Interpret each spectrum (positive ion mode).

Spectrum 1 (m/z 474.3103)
(105.067 33),
(130.167 37),
(250.056 49),
(306.128 76) C16H21NO3P+,
(362.186 729) C20H29NO3P+,
(363.195 126),
(409.321 47),
(418.248 1000) C24H37NO3P+,
(419.251 156),
(474.305 270)
Assignment: Best ion formula, uncertain: C28H45NO3P+. It comes off at 1851 s.
Possible structures for C28H44NO3P [M+H]+ (probability): CC(C)(C)c1ccc(OP(N)(=O)Oc2ccc(C(C)(C)C)cc2C(C)(C)C)c(C(C)(C)C)c1 (in silico), p=0.13; other, p=0.87

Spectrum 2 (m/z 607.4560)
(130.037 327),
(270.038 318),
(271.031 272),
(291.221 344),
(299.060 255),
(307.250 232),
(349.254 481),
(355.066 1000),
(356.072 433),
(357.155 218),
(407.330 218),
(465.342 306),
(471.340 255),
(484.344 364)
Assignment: Reads as siloxane background ion. A better scan would help confirm this. It comes off at 1856 s.

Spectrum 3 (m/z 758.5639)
(133.082 57),
(283.263 1000) C18H35O2+,
(284.261 216),
(285.276 49) C18H37O2+,
(415.332 34),
(423.298 42) C21H43O8+,
(741.532 340) C38H77O13+,
(742.544 67),
(758.559 823) precursor
Assignment: Tentatively CCCCCCCCCCCCCCCC(=O)OCCOCCOCCOCCOCCOCCOCCOCCOCCOCCOCCO or a related isomer (C38H76O13, [M+NH4]+). A better scan would help confirm this. It comes off at 1857 s.
Possible structures for C38H76O13 [M+NH4]+ (probability): CCCCCCCCCCCCCCCC(=O)OCCOCCOCCOCCOCCOCCOCCOCCOCCOCCOCCO, p=0.64; other, p=0.36

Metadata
Species: Bacteria (unidentified marine isolate)
Instrument: micrOTOF-Q II
Preparation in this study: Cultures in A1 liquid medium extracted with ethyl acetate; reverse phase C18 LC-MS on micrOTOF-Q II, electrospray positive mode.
Sample metadata: material: bacterial culture extract; insecticidal activity class: C; extract: ethyl acetate; medium: A1 liquid medium; method: C18 reverse phase, ESI positive, micrOTOF-Q II
Dataset: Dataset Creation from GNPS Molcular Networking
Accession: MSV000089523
